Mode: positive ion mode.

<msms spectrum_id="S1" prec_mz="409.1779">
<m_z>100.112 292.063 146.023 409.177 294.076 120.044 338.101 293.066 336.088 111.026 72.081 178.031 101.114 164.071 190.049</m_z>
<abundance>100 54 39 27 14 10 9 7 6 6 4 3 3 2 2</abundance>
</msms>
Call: Low-mass fragments fit 100.112 C6H14N+. Tentative formulas, best first: C20H29N2O5S+, score 0.11. It comes off at 4.9 min.

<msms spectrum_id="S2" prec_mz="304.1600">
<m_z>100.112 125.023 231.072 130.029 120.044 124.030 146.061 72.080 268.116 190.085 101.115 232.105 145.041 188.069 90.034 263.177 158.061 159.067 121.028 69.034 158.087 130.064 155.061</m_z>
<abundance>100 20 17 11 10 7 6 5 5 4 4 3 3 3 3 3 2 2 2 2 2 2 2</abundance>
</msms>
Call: Low-mass fragments fit 100.112 C6H14N+, 72.080 C4H10N+. It comes off at 4.8 min.

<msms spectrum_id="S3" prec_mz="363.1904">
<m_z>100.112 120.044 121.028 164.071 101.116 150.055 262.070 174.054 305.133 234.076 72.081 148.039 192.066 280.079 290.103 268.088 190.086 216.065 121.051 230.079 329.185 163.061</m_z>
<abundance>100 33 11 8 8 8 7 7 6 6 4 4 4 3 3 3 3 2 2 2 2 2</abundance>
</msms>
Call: Likely formula C19H26N2O5 ([M+H]+, ion C19H27N2O5+). It comes off at 4.9 min.
Fragment ions: 72.081 C4H10N+ | 100.112 C6H14N+ | 121.028 C7H5O2+ | 150.055 C8H8NO2+ | 164.071 C9H10NO2+ | 174.054 C10H8NO2+ | 234.076 C12H12NO4+ | 262.070 C13H12NO5+

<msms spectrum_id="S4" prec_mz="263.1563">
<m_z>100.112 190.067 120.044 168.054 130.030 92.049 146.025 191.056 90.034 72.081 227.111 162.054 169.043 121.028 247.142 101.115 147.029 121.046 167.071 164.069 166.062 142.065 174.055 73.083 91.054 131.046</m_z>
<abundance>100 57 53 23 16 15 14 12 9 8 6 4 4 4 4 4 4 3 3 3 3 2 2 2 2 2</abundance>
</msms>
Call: Low-mass fragments fit 100.112 C6H14N+, 92.049 C6H6N+, 90.034 C6H4N+, 72.081 C4H10N+. It comes off at 4.9 min.

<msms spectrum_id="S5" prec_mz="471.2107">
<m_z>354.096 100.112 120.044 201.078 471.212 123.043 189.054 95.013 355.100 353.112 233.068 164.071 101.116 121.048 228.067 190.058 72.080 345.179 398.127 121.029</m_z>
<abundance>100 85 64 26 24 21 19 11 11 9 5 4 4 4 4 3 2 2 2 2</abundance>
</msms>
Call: Low-mass fragments fit 100.112 C6H14N+, 95.013 C5H3O2+. Tentative formulas, best first: C25H31N2O7+, score 0.19. It comes off at 4.8 min.

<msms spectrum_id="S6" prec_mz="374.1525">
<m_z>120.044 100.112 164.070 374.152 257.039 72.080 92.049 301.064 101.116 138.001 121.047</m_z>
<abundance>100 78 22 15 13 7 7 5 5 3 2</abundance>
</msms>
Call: Low-mass fragments fit 100.112 C6H14N+, 92.049 C6H6N+, 72.080 C4H10N+. Tentative formulas, best first: C15H24N3O8+, score 0.14. It comes off at 4.9 min.

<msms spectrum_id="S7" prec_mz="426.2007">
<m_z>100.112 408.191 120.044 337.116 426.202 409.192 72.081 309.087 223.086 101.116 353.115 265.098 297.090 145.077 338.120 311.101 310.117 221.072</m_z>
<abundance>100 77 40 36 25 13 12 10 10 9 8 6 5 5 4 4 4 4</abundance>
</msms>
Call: Tentative composition C23H28N3O5+. It comes off at 4.7 min.
Possible structures for C23H27N3O5 [M+H]+ (probability): CCN(CC)CCOC(=O)c1ccc(NC(=O)CCn2c(=O)oc3ccccc32)cc1 16% | not listed 84%
Fragment ions: 72.081 C4H10N+ | 100.112 C6H14N+ | 223.086 C14H11N2O+ | 265.098 C21H13+ | 297.090 C21H13O2+ | 309.087 C17H13N2O4+ | 311.101 C17H15N2O4+ | 337.116 C19H17N2O4+ loss of C4H11NO | 408.191 C23H26N3O4+ loss of H2O | 426.202 precursor

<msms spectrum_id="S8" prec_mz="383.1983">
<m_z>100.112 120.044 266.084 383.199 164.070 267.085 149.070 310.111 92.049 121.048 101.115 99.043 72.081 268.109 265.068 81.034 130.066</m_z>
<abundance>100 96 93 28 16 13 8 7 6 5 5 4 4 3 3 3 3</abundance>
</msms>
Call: Low-mass fragments fit 100.112 C6H14N+, 92.049 C6H6N+. Tentative formulas, best first: C19H31N2O4S+, score 0.23. It comes off at 4.9 min.

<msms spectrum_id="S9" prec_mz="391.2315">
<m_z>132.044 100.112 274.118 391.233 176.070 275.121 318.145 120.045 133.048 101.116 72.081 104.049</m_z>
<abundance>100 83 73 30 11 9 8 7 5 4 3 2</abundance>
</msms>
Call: Low-mass fragments fit 100.112 C6H14N+. Tentative formulas, best first: C20H31N4O4+, score 0.16. It comes off at 5.0 min.

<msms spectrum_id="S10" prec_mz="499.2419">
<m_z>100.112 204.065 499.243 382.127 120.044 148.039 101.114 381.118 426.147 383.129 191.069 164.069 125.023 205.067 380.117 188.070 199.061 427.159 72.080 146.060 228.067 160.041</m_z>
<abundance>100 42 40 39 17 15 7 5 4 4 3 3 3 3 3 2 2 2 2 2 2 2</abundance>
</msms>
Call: Low-mass fragments fit 100.112 C6H14N+. Tentative formulas, best first: C27H35N2O7+, score 0.10. It comes off at 5.0 min.

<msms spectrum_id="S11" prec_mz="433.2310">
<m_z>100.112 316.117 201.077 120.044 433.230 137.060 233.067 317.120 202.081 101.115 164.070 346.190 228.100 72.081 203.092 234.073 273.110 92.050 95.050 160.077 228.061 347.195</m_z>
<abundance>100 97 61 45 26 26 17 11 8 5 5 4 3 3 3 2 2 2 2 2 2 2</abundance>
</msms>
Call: Low-mass fragments fit 100.112 C6H14N+. Tentative formulas, best first: C23H33N2O6+, score 0.31. It comes off at 4.7 min.

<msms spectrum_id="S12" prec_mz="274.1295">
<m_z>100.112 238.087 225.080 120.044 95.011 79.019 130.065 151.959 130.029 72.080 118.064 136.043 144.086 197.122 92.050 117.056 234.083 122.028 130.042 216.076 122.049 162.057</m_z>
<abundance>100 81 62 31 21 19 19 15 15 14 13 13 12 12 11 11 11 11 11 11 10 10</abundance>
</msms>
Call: Low-mass fragments fit 130.065 C9H8N+, 118.064 C8H8N+, 100.112 C6H14N+, 92.050 C6H6N+, 79.019 C5H3O+, 72.080 C4H10N+. It comes off at 4.9 min.

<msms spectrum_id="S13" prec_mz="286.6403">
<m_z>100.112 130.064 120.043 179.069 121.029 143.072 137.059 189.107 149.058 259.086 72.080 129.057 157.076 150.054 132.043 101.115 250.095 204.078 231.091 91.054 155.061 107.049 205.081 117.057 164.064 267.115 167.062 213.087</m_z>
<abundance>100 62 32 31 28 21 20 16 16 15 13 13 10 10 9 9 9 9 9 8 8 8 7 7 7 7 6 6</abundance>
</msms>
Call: Low-mass fragments fit 72.080 C4H10N+. It comes off at 4.7 min.

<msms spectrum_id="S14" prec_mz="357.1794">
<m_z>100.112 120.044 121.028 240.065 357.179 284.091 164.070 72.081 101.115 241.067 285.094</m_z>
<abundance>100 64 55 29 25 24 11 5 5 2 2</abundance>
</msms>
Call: [M+H]+ of C20H24N2O4; a weak lead is 2-(diethylamino)ethyl 4-[(2-hydroxybenzoyl)amino]benzoate, CCN(CC)CCOC(=O)c1ccc(NC(=O)c2ccccc2O)cc1 or something close to it. It comes off at 4.9 min.
Possible structures for C20H24N2O4 [M+H]+ (probability): 2-(diethylamino)ethyl 4-[(2-hydroxybenzoyl)amino]benzoate, CCN(CC)CCOC(=O)c1ccc(NC(=O)c2ccccc2O)cc1 39% | not listed 61%
Fragment ions: 72.081 C4H10N+ | 100.112 C6H14N+ | 121.028 C7H5O2+ | 164.070 C9H10NO2+ | 240.065 C14H10NO3+ | 284.091 C16H14NO4+ loss of C4H11N | 357.179 precursor

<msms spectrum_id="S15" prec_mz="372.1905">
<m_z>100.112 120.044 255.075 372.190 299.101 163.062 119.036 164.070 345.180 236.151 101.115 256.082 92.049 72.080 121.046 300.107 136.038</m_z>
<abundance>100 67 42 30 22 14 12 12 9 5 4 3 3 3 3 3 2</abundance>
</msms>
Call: [M+H]+ of C20H25N3O4; a weak lead is CCN(CCOC(=O)c1ccc(N)cc1)CCOC(=O)c1ccc(N)cc1 or something close to it. Likely class: Benzene and substituted derivatives. It comes off at 4.7 min.
Fragment ions: 100.112 C6H14N+ | 164.070 C9H10NO2+ | 255.075 C14H11N2O3+ | 299.101 C16H15N2O4+ loss of C4H11N | 345.180 C19H25N2O4+ loss of HCN | 372.190 precursor

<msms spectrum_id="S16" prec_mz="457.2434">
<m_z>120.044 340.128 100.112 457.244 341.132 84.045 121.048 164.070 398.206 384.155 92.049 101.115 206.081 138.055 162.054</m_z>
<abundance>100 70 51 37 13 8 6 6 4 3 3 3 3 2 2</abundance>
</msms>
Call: Low-mass fragments fit 100.112 C6H14N+, 84.045 C4H6NO+. Tentative formulas, best first: C24H33N4O5+, score 0.09. It comes off at 4.9 min.

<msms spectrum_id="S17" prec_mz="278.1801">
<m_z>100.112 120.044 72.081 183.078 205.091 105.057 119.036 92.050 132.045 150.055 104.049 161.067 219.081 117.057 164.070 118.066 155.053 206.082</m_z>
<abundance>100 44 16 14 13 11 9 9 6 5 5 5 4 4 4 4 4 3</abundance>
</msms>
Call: Low-mass fragments fit 100.112 C6H14N+, 72.081 C4H10N+. It comes off at 5.0 min.

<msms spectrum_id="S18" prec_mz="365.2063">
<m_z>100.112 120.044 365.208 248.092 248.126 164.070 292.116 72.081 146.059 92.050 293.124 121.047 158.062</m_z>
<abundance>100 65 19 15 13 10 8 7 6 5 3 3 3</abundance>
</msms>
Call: Tentative composition C19H29N2O5+. It comes off at 4.8 min.
Fragment ions: 72.081 C4H10N+ | 92.050 C6H6N+ | 100.112 C6H14N+ | 146.059 C9H8NO+ | 164.070 C9H10NO2+ | 248.126 C14H18NO3+ | 292.116 C15H18NO5+ loss of C4H11N | 365.208 precursor

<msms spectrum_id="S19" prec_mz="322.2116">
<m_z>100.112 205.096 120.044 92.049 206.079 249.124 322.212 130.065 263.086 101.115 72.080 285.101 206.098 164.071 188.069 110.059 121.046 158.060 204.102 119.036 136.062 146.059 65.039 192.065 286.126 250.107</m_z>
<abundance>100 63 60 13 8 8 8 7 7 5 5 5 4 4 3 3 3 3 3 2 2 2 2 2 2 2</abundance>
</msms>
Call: Tentative composition C17H28N3O3+. It comes off at 4.7 min.
Fragment ions: 72.080 C4H10N+ | 92.049 C6H6N+ | 100.112 C6H14N+ | 130.065 C9H8N+ | 205.096 C11H13N2O2+ | 206.079 C11H12NO3+ | 322.212 precursor

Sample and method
Instrument: ESI-qQTOF Impact II
Study design: Streptomyces sp. BRA-346 was cultured in A1 medium with or without chemical elicitors to induce epoxyketone peptide production. Crude ethyl acetate extracts and 50% methanol C8 fractions were compared by UPLC-MS/MS and molecular networking.
Medium: A1 medium
Run type: medium control
Dataset: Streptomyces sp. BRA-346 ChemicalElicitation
